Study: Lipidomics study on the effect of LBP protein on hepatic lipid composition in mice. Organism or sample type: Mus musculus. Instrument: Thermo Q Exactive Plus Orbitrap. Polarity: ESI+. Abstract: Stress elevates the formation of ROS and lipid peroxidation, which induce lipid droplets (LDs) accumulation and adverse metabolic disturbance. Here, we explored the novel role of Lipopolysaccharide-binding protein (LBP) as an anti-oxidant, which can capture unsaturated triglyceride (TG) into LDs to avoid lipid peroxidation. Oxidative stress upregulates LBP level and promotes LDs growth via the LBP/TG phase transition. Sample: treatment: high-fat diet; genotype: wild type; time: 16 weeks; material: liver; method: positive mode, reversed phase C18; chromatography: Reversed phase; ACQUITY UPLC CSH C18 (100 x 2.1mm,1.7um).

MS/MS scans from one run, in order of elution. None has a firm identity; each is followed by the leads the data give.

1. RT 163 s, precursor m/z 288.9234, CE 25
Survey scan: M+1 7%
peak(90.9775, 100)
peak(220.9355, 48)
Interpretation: Reads as inorganic or metal-containing ion.

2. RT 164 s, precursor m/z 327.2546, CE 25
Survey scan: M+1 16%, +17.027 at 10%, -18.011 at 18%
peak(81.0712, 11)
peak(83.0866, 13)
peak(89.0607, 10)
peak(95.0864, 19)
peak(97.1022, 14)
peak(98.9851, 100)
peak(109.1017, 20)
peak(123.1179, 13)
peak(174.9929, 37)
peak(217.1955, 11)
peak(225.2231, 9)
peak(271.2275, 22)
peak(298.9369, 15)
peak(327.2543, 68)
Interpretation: Composition C19H35O4+; not identified further. This scan alone may not settle the call.

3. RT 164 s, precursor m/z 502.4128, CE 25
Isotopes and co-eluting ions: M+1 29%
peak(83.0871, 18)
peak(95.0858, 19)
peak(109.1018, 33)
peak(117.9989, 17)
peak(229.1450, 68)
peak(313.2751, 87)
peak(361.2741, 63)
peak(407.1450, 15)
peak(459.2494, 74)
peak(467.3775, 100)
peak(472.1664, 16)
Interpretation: Ion formula probably C28H56NO6+.

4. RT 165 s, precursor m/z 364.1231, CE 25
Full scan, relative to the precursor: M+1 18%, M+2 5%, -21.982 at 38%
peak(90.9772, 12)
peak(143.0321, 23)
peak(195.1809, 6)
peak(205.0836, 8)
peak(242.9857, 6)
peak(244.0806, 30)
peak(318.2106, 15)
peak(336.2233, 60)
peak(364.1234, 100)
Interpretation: Composition C12H23NNaO10+; not identified further. This scan alone may not settle the call.

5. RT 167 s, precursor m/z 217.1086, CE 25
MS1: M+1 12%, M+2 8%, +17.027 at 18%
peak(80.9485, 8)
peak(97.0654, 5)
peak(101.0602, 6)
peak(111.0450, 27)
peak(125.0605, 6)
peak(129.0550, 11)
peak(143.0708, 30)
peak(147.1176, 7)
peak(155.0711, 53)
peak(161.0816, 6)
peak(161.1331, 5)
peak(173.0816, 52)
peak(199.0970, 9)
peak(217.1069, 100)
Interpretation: Small ions: 147.1176 C11H15+, 125.0605 C7H9O2+, 111.0450 C6H7O2+, 101.0602 C5H9O2+, 97.0654 C6H9O+. No confident formula. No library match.

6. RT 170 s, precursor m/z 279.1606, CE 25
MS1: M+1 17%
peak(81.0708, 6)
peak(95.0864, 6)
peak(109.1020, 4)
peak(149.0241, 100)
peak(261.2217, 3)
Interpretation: Likely formula C16H22O4 ([M+H]+, ion C16H23O4+). Likely class: Benzene and substituted derivatives.
Peak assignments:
  m/z 81.0708 C6H9+
  m/z 95.0864 C7H11+
  m/z 109.1020 C8H13+
  m/z 149.0241 C8H5O3+
Ranked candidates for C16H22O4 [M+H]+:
  0.30 Dibutyl phthalate, CCCCOC(=O)c1ccccc1C(=O)OCCCC
  0.07 Diisobutyl phthalate, CC(C)COC(=O)c1ccccc1C(=O)OCC(C)C
  0.05 MEHP, CCCCC(CC)COC(=O)c1ccccc1C(=O)O
  0.58 something else

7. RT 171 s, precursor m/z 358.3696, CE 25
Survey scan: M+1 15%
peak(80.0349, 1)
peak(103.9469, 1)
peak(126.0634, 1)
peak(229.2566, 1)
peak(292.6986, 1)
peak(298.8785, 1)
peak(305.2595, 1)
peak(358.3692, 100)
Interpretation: Ion formula probably C22H48NO2+.

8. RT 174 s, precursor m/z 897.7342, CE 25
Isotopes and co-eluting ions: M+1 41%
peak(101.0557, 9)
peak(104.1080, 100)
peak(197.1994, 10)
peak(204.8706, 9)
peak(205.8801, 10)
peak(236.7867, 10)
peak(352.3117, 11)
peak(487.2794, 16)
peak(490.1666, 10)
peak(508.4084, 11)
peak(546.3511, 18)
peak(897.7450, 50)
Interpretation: Composition C55H102KO6+; not identified further. Another ion of the same compound would help confirm this. Some main peaks are unassigned, so the spectrum may be mixed.

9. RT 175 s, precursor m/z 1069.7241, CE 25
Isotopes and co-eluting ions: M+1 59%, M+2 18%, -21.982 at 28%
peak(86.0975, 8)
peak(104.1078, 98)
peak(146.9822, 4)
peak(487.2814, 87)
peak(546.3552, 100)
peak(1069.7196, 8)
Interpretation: Composition C52H108N2NaO14P2+; not identified further. Likely class: Glycerophospholipids.
Peak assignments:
  m/z 86.0975 C5H12N+
  m/z 104.1078 C5H14NO+
  m/z 1069.7196 C52H108N2NaO14P2+ (precursor)

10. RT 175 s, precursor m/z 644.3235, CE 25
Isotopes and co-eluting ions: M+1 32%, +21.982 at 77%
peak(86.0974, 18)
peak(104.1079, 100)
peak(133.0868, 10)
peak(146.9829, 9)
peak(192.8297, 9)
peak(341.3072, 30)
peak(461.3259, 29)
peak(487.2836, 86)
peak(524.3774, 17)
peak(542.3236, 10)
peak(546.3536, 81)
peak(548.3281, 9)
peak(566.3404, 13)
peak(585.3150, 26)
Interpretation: Small ions: 133.0868 C6H13O3+, 104.1079 C5H14NO+, 86.0974 C5H12N+. Possible markers: 104.1079 (choline), 86.0974 (leucine or isoleucine immonium). Tentative formulas, best first: C30H50N3O10S+, score 0.11. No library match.

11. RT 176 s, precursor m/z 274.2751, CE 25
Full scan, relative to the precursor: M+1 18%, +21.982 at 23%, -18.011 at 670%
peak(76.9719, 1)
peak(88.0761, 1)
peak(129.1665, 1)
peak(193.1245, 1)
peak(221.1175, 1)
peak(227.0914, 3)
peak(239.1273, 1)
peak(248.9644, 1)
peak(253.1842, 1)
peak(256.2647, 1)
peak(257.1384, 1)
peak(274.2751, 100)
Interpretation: Ion formula probably C16H36NO2+.

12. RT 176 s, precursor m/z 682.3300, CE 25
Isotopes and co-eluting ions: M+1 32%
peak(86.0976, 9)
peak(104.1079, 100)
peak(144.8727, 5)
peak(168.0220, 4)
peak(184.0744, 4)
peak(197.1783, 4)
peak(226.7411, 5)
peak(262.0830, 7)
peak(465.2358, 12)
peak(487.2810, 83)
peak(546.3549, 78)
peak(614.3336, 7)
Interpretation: Small ions: 104.1079 C5H14NO+, 86.0976 C5H12N+. Possible markers: 104.1079 (choline). No confident formula. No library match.

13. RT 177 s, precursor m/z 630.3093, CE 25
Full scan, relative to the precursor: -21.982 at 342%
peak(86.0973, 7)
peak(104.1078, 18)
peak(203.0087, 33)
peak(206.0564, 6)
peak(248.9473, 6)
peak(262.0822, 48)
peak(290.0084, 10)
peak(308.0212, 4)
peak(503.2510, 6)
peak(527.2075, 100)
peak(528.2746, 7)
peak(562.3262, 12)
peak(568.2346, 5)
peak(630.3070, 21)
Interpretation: Small ions: 104.1078 C5H14NO+, 86.0973 C5H12N+. Possible markers: 104.1078 (choline). No confident formula. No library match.

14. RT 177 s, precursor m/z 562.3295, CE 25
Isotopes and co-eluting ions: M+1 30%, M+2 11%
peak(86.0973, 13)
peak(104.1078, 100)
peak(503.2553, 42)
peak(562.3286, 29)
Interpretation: A weak lead: LPC 18:0, C26H54NO7P, [M+K]+.
Peak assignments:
  m/z 86.0973 C5H12N+
  m/z 104.1078 C5H14NO+
  m/z 562.3286 C26H54KNO7P+ (precursor)

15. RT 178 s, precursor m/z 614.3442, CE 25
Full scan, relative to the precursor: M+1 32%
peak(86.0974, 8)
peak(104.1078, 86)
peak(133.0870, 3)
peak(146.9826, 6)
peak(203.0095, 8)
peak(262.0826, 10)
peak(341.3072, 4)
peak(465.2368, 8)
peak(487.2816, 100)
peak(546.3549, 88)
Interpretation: Small ions: 104.1078 C5H14NO+, 86.0974 C5H12N+. Possible markers: 104.1078 (choline). No confident formula. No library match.

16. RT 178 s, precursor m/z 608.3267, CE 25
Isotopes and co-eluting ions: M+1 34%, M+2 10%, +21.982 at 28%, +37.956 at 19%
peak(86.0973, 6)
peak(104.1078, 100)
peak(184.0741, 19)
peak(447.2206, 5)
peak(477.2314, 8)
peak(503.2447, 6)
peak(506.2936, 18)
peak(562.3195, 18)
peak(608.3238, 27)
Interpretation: Small ions: 104.1078 C5H14NO+, 86.0973 C5H12N+. Possible markers: 104.1078 (choline). No confident formula. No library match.

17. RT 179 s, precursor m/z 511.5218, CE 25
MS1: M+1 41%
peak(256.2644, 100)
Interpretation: Ion formula probably C32H67N2O2+. Another ion of the same compound would help confirm this.

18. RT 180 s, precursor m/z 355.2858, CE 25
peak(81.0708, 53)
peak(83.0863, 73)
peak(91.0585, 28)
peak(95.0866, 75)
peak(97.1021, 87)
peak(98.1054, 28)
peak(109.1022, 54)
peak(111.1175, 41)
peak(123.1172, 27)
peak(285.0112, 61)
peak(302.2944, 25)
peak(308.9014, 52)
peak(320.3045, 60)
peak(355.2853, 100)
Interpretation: Ion formula probably C21H39O4+. This scan alone may not settle the call. The spectrum may be mixed.
Peak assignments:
  m/z 81.0708 C6H9+
  m/z 83.0863 C6H11+
  m/z 95.0866 C7H11+
  m/z 97.1021 C7H13+
  m/z 109.1022 C8H13+
  m/z 111.1175 C8H15+
  m/z 123.1172 C9H15+
  m/z 355.2853 C21H39O4+ (precursor)

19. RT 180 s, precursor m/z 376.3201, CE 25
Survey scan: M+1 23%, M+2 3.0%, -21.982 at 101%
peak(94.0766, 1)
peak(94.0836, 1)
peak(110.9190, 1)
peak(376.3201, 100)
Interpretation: Composition C22H43NNaO2+; not identified further. Another ion of the same compound would help confirm this.

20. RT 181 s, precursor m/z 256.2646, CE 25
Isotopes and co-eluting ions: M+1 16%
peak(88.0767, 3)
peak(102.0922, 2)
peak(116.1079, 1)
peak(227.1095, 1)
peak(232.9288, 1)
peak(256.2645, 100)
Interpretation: [M+H]+ of C16H33NO; a weak lead is Palmitamide, CCCCCCCCCCCCCCCC(N)=O or something close to it.
Peak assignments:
  m/z 88.0767 C4H10NO+
  m/z 102.0922 C5H12NO+
  m/z 116.1079 C6H14NO+
  m/z 256.2645 C16H34NO+ (precursor)
Ranked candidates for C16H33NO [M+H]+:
  0.38 Palmitamide, CCCCCCCCCCCCCCCC(N)=O
  0.62 something else

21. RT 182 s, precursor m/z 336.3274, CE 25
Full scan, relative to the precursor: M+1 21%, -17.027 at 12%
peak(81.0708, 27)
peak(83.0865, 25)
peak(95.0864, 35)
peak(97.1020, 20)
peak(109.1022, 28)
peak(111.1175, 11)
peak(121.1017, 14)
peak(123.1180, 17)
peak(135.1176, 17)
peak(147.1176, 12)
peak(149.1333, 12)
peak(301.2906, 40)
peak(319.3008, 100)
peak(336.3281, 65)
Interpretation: Composition C22H42NO+; not identified further.
Peak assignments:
  m/z 81.0708 C6H9+
  m/z 83.0865 C6H11+
  m/z 95.0864 C7H11+
  m/z 97.1020 C7H13+
  m/z 109.1022 C8H13+
  m/z 111.1175 C8H15+
  m/z 121.1017 C9H13+
  m/z 123.1180 C9H15+
  m/z 135.1176 C10H15+
  m/z 147.1176 C11H15+
  m/z 149.1333 C11H17+
  m/z 301.2906 C22H37+
  m/z 336.3281 C22H42NO+ (precursor)

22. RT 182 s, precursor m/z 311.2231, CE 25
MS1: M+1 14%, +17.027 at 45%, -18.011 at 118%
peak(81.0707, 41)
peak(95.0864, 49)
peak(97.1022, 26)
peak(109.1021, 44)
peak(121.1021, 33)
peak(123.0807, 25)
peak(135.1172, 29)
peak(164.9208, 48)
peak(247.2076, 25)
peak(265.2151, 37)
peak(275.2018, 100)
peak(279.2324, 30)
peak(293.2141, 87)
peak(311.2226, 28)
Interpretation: Composition C18H31O4+; not identified further.
Peak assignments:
  m/z 81.0707 C6H9+
  m/z 95.0864 C7H11+
  m/z 97.1022 C7H13+
  m/z 109.1021 C8H13+
  m/z 121.1021 C9H13+
  m/z 123.0807 C8H11O+
  m/z 135.1172 C10H15+
  m/z 247.2076 C17H27O+
  m/z 293.2141 C18H29O3+
  m/z 311.2226 C18H31O4+ (precursor)

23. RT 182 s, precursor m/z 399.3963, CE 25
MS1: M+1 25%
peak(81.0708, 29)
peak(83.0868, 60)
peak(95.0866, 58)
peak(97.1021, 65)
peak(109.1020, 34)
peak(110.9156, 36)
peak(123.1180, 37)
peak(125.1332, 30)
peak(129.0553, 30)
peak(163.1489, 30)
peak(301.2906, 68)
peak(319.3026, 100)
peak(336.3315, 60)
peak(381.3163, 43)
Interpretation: Ion formula probably C24H51N2O2+. Another ion of the same compound would help confirm this.

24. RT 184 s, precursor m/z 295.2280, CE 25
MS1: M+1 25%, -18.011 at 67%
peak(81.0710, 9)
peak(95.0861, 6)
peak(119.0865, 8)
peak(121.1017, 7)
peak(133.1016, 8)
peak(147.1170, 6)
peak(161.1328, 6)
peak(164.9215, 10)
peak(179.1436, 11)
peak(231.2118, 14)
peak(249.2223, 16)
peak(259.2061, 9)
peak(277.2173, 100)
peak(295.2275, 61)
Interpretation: Likely formula C18H30O3 ([M+H]+, ion C18H31O3+).

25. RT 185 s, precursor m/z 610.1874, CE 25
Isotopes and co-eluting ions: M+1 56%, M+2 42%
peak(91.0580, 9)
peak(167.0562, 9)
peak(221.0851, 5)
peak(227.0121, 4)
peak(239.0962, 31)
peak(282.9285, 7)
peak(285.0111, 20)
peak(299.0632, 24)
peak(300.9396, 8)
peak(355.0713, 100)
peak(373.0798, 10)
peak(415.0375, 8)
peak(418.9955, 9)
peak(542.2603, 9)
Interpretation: Reads as siloxane background ion.

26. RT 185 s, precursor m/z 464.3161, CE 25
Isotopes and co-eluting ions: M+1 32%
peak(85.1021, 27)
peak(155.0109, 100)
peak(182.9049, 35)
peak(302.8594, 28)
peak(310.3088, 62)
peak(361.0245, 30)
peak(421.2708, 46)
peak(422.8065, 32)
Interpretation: A weak lead: LPE 18:0, C23H48NO7P, [M+H-H2O]+.

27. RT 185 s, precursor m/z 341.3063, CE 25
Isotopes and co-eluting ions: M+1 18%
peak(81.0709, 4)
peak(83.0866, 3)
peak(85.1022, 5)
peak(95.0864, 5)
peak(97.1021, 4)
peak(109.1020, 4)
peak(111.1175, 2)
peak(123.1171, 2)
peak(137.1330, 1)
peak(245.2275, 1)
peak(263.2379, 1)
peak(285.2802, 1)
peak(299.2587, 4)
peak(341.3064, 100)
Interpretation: Likely the lipid MG 18:0 (C21H42O4, [M+H-H2O]+).
Peak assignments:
  m/z 81.0709 C6H9+
  m/z 83.0866 C6H11+
  m/z 85.1022 C6H13+
  m/z 95.0864 C7H11+
  m/z 97.1021 C7H13+
  m/z 109.1020 C8H13+
  m/z 111.1175 C8H15+
  m/z 123.1171 C9H15+
  m/z 137.1330 C10H17+
  m/z 245.2275 C18H29+
  m/z 285.2802 C18H37O2+
  m/z 341.3064 C21H41O3+ (precursor)

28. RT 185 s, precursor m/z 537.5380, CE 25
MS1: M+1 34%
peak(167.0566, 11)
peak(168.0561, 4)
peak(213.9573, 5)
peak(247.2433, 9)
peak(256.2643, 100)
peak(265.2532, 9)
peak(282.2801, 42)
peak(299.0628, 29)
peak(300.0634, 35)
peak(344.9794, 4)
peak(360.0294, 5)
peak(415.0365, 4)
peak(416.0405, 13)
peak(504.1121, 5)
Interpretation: Ion formula probably C34H69N2O2+. The call may need more than this one scan.

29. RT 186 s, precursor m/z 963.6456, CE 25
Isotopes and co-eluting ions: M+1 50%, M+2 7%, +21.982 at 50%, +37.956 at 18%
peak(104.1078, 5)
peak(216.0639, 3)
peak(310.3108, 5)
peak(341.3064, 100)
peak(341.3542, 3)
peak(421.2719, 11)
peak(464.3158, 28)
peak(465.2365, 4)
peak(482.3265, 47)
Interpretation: Composition C46H97N2O14P2+; not identified further.
